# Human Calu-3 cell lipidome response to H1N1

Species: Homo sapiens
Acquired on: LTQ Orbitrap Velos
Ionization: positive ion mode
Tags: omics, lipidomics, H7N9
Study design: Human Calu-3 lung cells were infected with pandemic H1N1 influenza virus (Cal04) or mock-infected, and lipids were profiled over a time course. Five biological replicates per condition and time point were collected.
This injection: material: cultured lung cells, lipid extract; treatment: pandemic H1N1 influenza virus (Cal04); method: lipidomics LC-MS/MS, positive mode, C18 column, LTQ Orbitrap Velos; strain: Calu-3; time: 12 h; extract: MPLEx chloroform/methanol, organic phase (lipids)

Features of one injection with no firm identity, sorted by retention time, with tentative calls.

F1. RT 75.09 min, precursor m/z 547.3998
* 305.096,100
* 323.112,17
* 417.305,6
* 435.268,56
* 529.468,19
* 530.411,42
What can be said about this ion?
Best ion formula, uncertain: C33H55O6+. A better scan would help confirm this. Much of the strong signal is not assigned to this ion.

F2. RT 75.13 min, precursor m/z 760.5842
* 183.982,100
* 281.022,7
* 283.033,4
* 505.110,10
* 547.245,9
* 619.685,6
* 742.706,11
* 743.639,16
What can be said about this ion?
Best ion formula, uncertain: C42H83NO8P+. A better scan would help confirm this. Much of the strong signal is not assigned to this ion.

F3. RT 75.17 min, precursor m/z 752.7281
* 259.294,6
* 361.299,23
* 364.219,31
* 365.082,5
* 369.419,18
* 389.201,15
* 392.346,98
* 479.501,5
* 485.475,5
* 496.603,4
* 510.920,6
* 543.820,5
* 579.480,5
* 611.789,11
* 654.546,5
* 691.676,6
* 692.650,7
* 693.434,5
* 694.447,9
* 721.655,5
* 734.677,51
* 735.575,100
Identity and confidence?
Best ion formula, uncertain: C51H94NO2+.

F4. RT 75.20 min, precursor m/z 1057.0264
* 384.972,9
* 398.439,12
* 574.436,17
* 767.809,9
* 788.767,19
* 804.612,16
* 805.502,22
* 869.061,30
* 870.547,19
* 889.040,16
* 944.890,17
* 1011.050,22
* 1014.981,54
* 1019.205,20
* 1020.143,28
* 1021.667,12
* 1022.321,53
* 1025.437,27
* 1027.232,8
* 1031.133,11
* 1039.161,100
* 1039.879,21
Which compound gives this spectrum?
Best ion formula, uncertain: C69H134NO5+. A better scan would help confirm this.

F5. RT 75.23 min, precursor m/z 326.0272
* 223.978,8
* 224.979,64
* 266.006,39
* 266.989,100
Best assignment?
Likely inorganic or metal-containing ion. A better scan would help confirm this.

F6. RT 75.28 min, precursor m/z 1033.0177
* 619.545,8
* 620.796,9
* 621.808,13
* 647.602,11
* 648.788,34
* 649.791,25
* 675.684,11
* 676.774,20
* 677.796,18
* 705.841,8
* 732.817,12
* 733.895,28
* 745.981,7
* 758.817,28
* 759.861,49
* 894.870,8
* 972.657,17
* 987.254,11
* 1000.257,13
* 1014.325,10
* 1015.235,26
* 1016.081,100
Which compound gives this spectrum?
Best ion formula, uncertain: C67H132NO5+. The selected precursor is its M+2 isotope peak.

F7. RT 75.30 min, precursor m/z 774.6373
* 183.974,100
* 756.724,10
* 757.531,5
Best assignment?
Best ion formula, uncertain: C44H89NO7P+. A better scan would help confirm this. Much of the strong signal is not assigned to this ion.

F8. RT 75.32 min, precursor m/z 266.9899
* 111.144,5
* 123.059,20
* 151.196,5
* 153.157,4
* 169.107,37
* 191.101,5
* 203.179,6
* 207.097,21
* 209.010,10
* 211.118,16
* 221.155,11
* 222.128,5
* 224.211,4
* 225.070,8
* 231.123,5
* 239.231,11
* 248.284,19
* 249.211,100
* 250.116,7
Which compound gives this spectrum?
Likely inorganic or metal-containing ion. A better scan would help confirm this.
